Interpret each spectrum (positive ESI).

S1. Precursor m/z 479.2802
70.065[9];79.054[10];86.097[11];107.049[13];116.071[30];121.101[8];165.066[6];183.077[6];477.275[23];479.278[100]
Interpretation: By mass alone: 121.101 C9H13+, 116.071 C5H10NO2+, 86.097 C5H12N+, 79.054 C6H7+, 70.065 C4H8N+. Formula: undetermined. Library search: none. It comes off at 966 s.

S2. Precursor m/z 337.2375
85.065[5] = C5H9O+;95.085[5] = C7H11+;137.059[7] = C8H9O2+;221.153[100] = C14H21O2+;280.263[55];335.342[22]
Interpretation: Best ion formula, uncertain: C20H33O4+. It comes off at 898 s.

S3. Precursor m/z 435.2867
81.070[5] = C6H9+;93.071[5] = C7H9+;97.101[19] = C7H13+;121.039[29] = C6H5N2O+;139.050[99] = C6H7N2O2+;236.974[4];435.285[100] = precursor
Interpretation: C24H39N2O5+; most likely C24H38N2O5 as [M+H]+. No structure assigned. It comes off at 668 s.
Chance of each structure for C24H38N2O5 [M+H]+: O=C(O)CCCCCCCCCCCCCCCCC(=O)Nc1ncccc1C(=O)O (in silico), p=0.11 | not listed, p=0.89

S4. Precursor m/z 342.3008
72.081[64] = C4H10N+;81.069[3];95.086[8] = C7H11+;118.086[100] = C5H12NO2+;251.237[5] = C17H31O+ (loss of C3H9NO2);342.299[10] = precursor
Interpretation: [M+H]+ of C20H39NO3; a weak lead is 2-(pentadecanoylamino)pentanoic acid, CCCCCCCCCCCCCCC(=O)NC(CCC)C(=O)O or something close to it. Class: Carboxylic acids and derivatives. It comes off at 931 s.
Chance of each structure for C20H39NO3 [M+H]+: 2-(pentadecanoylamino)pentanoic acid, CCCCCCCCCCCCCCC(=O)NC(CCC)C(=O)O, p=0.35 | not listed, p=0.65

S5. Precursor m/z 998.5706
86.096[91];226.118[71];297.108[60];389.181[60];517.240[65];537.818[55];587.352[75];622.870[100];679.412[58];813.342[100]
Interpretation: By mass alone: 86.096 C5H12N+. Formula: undetermined. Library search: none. It comes off at 1049 s.

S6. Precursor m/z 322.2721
81.070[5] = C6H9+;109.065[19] = C7H9O+;322.271[100] = precursor
Interpretation: [M+Na]+ of C18H37NO2; probably Palmitoylethanolamide, CCCCCCCCCCCCCCCC(=O)NCCO or a near isomer. Class: Organonitrogen compounds. This ion alone may not settle the call. It comes off at 877 s.

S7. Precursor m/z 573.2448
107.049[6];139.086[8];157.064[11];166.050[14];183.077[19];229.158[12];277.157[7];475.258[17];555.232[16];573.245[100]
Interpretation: Mass differences fit H2O to 555.232. Candidate ion formulas, none certain: C29H37N2O10+ (94% of fragment height). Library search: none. It comes off at 745 s.

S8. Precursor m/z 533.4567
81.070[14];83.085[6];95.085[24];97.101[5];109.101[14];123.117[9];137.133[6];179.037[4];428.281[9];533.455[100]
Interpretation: Candidate ion formulas, none certain: C34H61O4+ (81% of fragment height). If right, neutral C34H60O4, [M+H]+. Under C34H61O4+: fragments: 137.133 C10H17+, 123.117 C9H15+, 109.101 C8H13+, 97.101 C7H13+, 95.085 C7H11+, 83.085 C6H11+, 81.070 C6H9+. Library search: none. It comes off at 762 s.

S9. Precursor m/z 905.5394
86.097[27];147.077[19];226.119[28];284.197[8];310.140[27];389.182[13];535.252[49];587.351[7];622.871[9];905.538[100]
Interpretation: By mass alone: 86.097 C5H12N+. Formula: undetermined. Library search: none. It comes off at 1080 s.

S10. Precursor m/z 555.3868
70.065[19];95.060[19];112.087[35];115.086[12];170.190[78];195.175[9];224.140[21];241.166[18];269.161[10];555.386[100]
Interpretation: By mass alone: 170.190 C11H24N+, 115.086 C5H11N2O+, 95.060 C5H7N2+, 70.065 C4H8N+. Candidate ion formulas, none certain: C27H51N6O6+ (100% of fragment height). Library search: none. It comes off at 662 s.

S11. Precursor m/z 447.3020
109.052[4];164.069[3];204.103[4] = C12H14NO2+;302.248[36] = C20H32NO+;312.232[14] = C21H30NO+;330.242[52] = C21H32NO2+;447.300[100] = precursor
Interpretation: Best ion formula, uncertain: C29H39N2O2+. This scan alone may not settle the call. It comes off at 936 s.

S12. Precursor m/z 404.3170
122.060[4] = C7H8NO+;316.263[22] = C21H34NO+ (loss of C4H8O2);344.259[6] = C22H34NO2+ (loss of C3H8O);358.311[13] = C24H40NO+ (loss of CH2O2);404.315[100] = precursor
Interpretation: C25H42NO3+; most likely C25H41NO3 as [M+H]+. No structure assigned. It comes off at 1057 s.

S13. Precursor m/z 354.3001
82.065[26] = C5H8N+;100.076[2];128.070[100] = C6H10NO2+;354.301[26] = precursor
Interpretation: Best ion formula, uncertain: C21H40NO3+. It comes off at 757 s.
Chance of each structure for C21H39NO3 [M+H]+: C=CCCCCCCCCCOCC1CCCN1C(=O)OC(C)(C)C, p=0.15 | not listed, p=0.85

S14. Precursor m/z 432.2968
97.101[5] = C7H13+;121.039[4] = C6H5N2O+;136.061[100] = C5H6N5+;432.295[45] = precursor
Interpretation: Best ion formula, uncertain: C23H38N5O3+. It comes off at 668 s.

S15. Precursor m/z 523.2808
79.054[16] = C6H7+;91.054[10] = C7H7+;107.049[11] = C7H7O+;117.069[85] = C9H9+;131.049[20] = C9H7O+;145.064[100] = C10H9O+;147.080[26] = C10H11O+;155.059[16] = C10H7N2+;173.095[49] = C12H13O+;221.116[15] = C13H17O3+
Interpretation: Best ion formula, uncertain: C30H39N2O6+. It comes off at 718 s.

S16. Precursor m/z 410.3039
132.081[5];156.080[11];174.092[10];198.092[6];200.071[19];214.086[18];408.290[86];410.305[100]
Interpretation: Candidate ion formulas, none certain: C27H40NO2+ (100% of fragment height); C20H45NO5P+ (100% of fragment height). Under C27H40NO2+: fragment formulas: 214.086 C13H12NO2+, 200.071 C12H10NO2+, 198.092 C13H12NO+, 174.092 C11H12NO+, 156.080 C11H10N+, 132.081 C9H10N+. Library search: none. It comes off at 1187 s.

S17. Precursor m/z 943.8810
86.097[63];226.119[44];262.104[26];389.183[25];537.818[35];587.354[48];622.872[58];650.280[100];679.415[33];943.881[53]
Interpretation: By mass alone: 86.097 C5H12N+. Formula: undetermined. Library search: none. It comes off at 1039 s.

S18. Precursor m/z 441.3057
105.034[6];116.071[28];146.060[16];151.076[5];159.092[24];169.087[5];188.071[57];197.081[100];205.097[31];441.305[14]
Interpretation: By mass alone: 159.092 C10H11N2+, 116.071 C5H10NO2+. Formula: undetermined. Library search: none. It comes off at 917 s.

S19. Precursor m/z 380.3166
67.054[4] = C5H7+;81.070[9] = C6H9+;95.086[12] = C7H11+;107.086[6] = C8H11+;378.297[27];380.315[100] = precursor
Interpretation: Composition C23H42NO3+; not identified further. It comes off at 1014 s.

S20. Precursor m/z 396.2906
107.049[9] = C7H7O+;172.076[3] = C11H10NO+;201.078[17] = C12H11NO2+•;214.087[19] = C13H12NO2+;290.246[3] = C19H32NO+;396.290[100] = precursor
Interpretation: Best ion formula, uncertain: C26H38NO2+. It comes off at 945 s.

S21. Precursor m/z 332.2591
96.045[5] = C5H6NO+;122.024[13] = C6H4NO2+;138.056[14];332.259[100] = precursor
Interpretation: C21H34NO2+; most likely C21H33NO2 as [M+H]+. No structure assigned. It comes off at 1073 s.

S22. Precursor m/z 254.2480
69.070[7] = C5H9+;83.085[18] = C6H11+;95.086[9] = C7H11+;97.101[15] = C7H13+;114.091[8] = C6H12NO+;135.117[8] = C10H15+;149.132[7];219.210[23] = C16H27+ (loss of H2O + NH3);237.221[22] = C16H29O+ (loss of NH3);254.248[100] = precursor
Interpretation: C16H32NO+; most likely C16H31NO as [M+H]+. No structure assigned. It comes off at 851 s.

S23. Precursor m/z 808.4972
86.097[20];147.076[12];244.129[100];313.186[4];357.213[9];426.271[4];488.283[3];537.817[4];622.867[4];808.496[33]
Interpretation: By mass alone: 147.076 C5H11N2O3+, 86.097 C5H12N+. Formula: undetermined. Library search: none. It comes off at 1222 s.

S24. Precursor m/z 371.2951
91.054[7] = C7H7+;119.049[24] = C8H7O+;134.061[5];147.044[100] = C9H7O2+;371.294[43] = precursor
Interpretation: [M+H-H2O]+ of C25H40O3; a weak lead is 3-(4-hexadecoxyphenyl)prop-2-enoic acid, CCCCCCCCCCCCCCCCOc1ccc(C=CC(=O)O)cc1 or something close to it. It comes off at 1078 s.
Chance of each structure for C25H40O3 [M+H-H2O]+: 3-(4-hexadecoxyphenyl)prop-2-enoic acid, CCCCCCCCCCCCCCCCOc1ccc(C=CC(=O)O)cc1, p=0.60 | not listed, p=0.40

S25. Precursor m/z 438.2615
83.085[6] = C6H11+;98.984[4];268.263[100] = C17H34NO+;297.242[52] = C18H33O3+;438.262[12] = precursor
Interpretation: C20H41NO7P+; most likely C20H40NO7P as [M+H]+. No structure assigned. Class: Glycerophospholipids. This scan alone may not settle the call. It comes off at 677 s.

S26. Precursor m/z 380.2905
83.060[5] = C4H7N2+;110.071[100] = C5H8N3+;156.077[41] = C6H10N3O2+;380.290[54] = precursor
Interpretation: C21H38N3O3+; most likely C21H37N3O3 as [M+H]+. No structure assigned. Class: Carboxylic acids and derivatives. It comes off at 712 s.

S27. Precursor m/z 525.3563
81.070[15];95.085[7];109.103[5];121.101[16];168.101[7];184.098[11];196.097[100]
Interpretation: By mass alone: 121.101 C9H13+, 95.085 C7H11+, 81.070 C6H9+. Formula: undetermined. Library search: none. It comes off at 906 s.

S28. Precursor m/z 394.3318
82.065[21] = C5H8N+;84.081[2];128.070[100] = C6H10NO2+;130.085[12] = C6H12NO2+;394.331[20] = precursor
Interpretation: Best ion formula, uncertain: C24H44NO3+. It comes off at 839 s.

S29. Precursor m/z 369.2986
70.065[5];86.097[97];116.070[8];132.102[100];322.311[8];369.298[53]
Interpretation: By mass alone: 116.070 C5H10NO2+, 86.097 C5H12N+. Formula: undetermined. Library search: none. It comes off at 933 s.

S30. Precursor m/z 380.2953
91.054[5] = C7H7+;185.084[12] = C12H11NO+•;198.092[15] = C13H12NO+;380.295[100] = precursor
Interpretation: C26H38NO+; most likely C26H37NO as [M+H]+. No structure assigned. It comes off at 1051 s.
Chance of each structure for C26H37NO [M+H]+: 1-prop-2-enyl-2-[(E)-tetradec-1-enyl]quinolin-4-one, C=CCn1c(C=CCCCCCCCCCCCC)cc(=O)c2ccccc21, p=0.10 | 1-cyclopropyl-2-[(E)-tetradec-1-enyl]quinolin-4-one, CCCCCCCCCCCCC=Cc1cc(=O)c2ccccc2n1C1CC1, p=0.04 | not listed, p=0.86

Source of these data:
Source: Pseudoalteromonas
Instrument: impact II
Preparation in this study: Cultures on agar or in broth extracted with 2:2:1 MeOH:EtOAc:H2O, wet or lyophilized; LC-MS/MS on a Bruker impact II QTOF.
Strain: Of7-H1
Medium: agar
Extract: Wet
Study: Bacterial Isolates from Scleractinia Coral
